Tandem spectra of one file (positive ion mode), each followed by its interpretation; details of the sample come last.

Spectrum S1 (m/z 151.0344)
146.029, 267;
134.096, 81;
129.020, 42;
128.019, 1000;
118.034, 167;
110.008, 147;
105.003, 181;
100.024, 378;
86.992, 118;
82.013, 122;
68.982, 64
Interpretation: Probably not a sample metabolite as such: magnesium adduct ion, MgC5H7N2O2+. RT = 92 s

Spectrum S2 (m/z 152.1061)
152.106, 187 <precursor>;
147.030, 60;
134.096, 1000 <C9H12N+>;
134.059, 74;
130.016, 86;
129.020, 210;
124.075, 72 <C7H10NO+>;
119.035, 43;
107.048, 193 <C7H7O+>;
101.025, 67;
59.073, 103;
58.065, 91 <C3H8N+>
Interpretation: Ion C9H14NO+, likely [M+H]+ of C9H13NO; structure open. RT = 93 s

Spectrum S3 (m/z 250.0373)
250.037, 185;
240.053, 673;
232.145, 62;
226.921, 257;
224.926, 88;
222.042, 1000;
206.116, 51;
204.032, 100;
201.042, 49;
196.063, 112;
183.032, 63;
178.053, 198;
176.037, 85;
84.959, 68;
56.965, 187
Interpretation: Probably not a sample metabolite as such: calcium adduct ion, CaC10H12NO4+. RT = 93 s

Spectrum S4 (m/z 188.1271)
188.127, 147 <precursor>;
170.116, 63 <C9H16NO2+>;
170.080, 45;
130.086, 1000 <C6H12NO2+>;
128.070, 45 <C6H10NO2+>;
112.075, 422 <C6H10NO+>;
84.080, 85 <C5H10N+>;
83.085, 80 <C6H11+>
Interpretation: [M+H]+ of C9H17NO3; best candidate, uncertain: CC(=O)CC(C)NCCCC(=O)O. Likely class: Carboxylic acids and derivatives. RT = 94 s.
Structure candidates for C9H17NO3 [M+H]+, most likely first: CC(=O)CC(C)NCCCC(=O)O (0.57); CC(=O)CC(C)NC(C)(C)C(=O)O (0.13); something else (0.30)

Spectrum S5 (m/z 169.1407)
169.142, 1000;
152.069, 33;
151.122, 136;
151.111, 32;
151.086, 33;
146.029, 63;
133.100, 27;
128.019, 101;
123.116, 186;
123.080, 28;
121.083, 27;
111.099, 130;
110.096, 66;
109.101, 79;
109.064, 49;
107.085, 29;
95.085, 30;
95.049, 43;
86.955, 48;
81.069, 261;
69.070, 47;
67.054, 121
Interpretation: Composition C10H18NO+; not identified further. What was isolated is the M+1 isotope of that ion. RT = 95 s

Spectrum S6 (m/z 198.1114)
198.111, 1000 <precursor>;
184.059, 22;
181.084, 21;
180.135, 29;
180.101, 439 <C10H14NO2+>;
180.066, 27;
174.984, 200;
166.049, 58;
162.090, 19 <C10H12NO+>;
152.106, 71 <C9H14NO+>;
140.070, 124 <C7H10NO2+>;
138.091, 49 <C8H12NO+>;
138.055, 24 <C7H8NO2+>;
126.955, 20;
125.002, 38;
124.075, 20 <C7H10NO+>;
122.059, 21 <C7H8NO+>;
110.096, 147 <C7H12N+>;
110.060, 33 <C6H8NO+>;
96.080, 280 <C6H10N+>;
93.069, 19 <C7H9+>;
84.959, 23
Interpretation: Ion C10H16NO3+, likely [M+H]+ of C10H15NO3; structure open. RT = 96 s

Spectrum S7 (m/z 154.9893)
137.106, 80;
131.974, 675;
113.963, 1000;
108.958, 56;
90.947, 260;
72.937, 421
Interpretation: Reads as inorganic or metal-containing ion. RT = 100 s

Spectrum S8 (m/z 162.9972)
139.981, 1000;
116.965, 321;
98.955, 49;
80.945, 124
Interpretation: Reads as inorganic or metal-containing ion. RT = 103 s

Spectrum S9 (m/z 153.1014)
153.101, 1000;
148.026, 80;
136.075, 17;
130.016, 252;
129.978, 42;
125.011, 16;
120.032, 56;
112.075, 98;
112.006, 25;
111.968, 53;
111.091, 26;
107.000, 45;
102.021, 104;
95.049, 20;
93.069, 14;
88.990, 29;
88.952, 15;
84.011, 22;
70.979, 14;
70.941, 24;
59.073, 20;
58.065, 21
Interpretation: Best ion formula, uncertain: C8H13N2O+. RT = 106 s

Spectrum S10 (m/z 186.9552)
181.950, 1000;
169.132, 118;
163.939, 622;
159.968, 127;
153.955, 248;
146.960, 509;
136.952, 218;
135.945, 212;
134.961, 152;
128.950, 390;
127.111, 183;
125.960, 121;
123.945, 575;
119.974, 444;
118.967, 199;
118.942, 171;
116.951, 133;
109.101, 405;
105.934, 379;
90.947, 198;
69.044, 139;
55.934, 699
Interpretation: Reads as inorganic or metal-containing ion. RT = 109 s

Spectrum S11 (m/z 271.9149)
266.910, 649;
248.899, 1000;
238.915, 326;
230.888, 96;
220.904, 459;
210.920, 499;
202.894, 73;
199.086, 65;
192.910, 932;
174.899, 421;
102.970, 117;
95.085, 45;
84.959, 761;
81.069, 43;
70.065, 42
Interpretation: Reads as inorganic or metal-containing ion. RT = 109 s

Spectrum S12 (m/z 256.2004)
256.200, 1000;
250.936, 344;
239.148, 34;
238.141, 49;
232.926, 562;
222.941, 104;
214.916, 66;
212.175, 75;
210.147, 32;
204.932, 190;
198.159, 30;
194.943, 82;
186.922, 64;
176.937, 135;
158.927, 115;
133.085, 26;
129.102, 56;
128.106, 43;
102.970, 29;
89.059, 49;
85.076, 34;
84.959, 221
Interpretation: By mass alone: 129.102 C6H13N2O+, 128.106 C7H14NO+, 89.059 C4H9O2+, 85.076 C4H9N2+. RT = 112 s

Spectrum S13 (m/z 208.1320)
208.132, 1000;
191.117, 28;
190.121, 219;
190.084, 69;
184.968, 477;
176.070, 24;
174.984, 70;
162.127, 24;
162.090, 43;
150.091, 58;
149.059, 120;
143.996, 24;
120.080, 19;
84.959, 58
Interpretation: Best ion formula, uncertain: C12H18NO2+. RT = 113 s

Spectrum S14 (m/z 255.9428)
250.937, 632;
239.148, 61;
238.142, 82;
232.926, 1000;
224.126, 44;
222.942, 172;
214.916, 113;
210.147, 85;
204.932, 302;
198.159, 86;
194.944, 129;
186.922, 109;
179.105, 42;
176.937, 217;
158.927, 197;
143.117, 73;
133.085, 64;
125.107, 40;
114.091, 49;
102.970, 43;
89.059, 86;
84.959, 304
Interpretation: Reads as inorganic or metal-containing ion. RT = 117 s

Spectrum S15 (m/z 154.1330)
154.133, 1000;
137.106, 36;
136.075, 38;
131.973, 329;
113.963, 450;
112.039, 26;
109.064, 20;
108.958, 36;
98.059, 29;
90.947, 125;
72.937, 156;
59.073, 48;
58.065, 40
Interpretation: By mass alone: 137.106 C8H13N2+, 58.065 C3H8N+. RT = 117 s

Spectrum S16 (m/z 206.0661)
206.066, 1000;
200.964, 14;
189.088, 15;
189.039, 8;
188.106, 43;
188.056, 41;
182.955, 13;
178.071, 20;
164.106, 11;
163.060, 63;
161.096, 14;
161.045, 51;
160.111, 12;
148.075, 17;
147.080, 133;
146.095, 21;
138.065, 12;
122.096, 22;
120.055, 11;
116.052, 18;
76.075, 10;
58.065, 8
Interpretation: Best ion formula, uncertain: C8H8N5O2+. RT = 118 s

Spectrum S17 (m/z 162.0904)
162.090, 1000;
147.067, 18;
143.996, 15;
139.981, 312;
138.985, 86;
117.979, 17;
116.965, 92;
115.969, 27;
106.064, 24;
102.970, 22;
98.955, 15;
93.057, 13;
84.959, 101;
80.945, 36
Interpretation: Best ion formula, uncertain: C10H12NO+. RT = 118 s

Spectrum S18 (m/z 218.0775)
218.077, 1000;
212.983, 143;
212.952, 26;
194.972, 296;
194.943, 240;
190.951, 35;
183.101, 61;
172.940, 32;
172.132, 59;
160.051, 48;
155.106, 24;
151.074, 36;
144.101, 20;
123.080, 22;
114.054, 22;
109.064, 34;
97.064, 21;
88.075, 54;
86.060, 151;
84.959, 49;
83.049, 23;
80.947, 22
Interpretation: Composition C10H13NNaO3+; not identified further. Another ion of the same compound would help confirm this. RT = 120 s

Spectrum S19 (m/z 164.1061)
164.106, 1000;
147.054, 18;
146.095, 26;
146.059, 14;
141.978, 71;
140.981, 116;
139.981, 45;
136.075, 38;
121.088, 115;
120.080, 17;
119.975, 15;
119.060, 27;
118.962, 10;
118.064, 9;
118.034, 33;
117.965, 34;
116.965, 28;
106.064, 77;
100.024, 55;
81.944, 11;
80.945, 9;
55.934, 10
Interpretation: Ion C10H14NO+, likely [M+H]+ of C10H13NO; structure open. RT = 121 s

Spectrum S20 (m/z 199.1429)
199.143, 1000 <precursor>;
185.049, 57;
181.132, 92 <C10H17N2O+>;
176.980, 55;
176.012, 55;
171.112, 51 <C8H15N2O2+>;
158.960, 57;
158.002, 50;
153.955, 57;
148.976, 104;
146.960, 175;
141.090, 67 <C8H13O2+>;
140.070, 177 <C7H10NO2+>;
139.075, 64 <C8H11O2+>;
135.945, 50;
135.080, 57 <C9H11O+>;
128.950, 148;
125.002, 118;
123.080, 51 <C8H11O+>;
101.107, 368 <C5H13N2+>;
74.096, 95 <C4H12N+>;
59.060, 243 <C2H7N2+>
Interpretation: Ion C10H19N2O2+, likely [M+H]+ of C10H18N2O2; structure open. RT = 123 s

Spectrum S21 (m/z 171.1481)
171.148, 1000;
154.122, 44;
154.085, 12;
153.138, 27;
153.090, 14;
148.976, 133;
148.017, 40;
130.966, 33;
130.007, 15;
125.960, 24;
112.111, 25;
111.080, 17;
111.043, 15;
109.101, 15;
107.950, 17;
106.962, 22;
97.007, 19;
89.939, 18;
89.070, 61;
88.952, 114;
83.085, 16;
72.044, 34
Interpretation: Best ion formula, uncertain: C9H19N2O+. RT = 126 s

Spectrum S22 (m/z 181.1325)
181.132, 852 <precursor>;
164.106, 250 <C10H14NO+>;
164.070, 107;
163.121, 40;
163.086, 83;
157.973, 131;
150.090, 1000 <C9H12NO+>;
139.962, 61;
136.075, 55 <C8H10NO+>;
129.978, 173;
122.059, 175 <C7H8NO+>;
111.968, 233;
70.941, 42;
70.065, 48 <C4H8N+>
Interpretation: Ion C10H17N2O+, likely [M+H]+ of C10H16N2O; structure open. RT = 127 s

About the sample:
Listed for the study as a whole: environmental samples, Synechococcus
Instrument: Q Exactive Plus
Preparation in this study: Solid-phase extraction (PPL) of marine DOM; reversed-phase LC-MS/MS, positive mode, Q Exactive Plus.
This injection: material: algal extract; method: positive mode MS2, Q Exactive Plus
Dataset: DOM Inter-Laboratory-LCMS-2021-Lab030
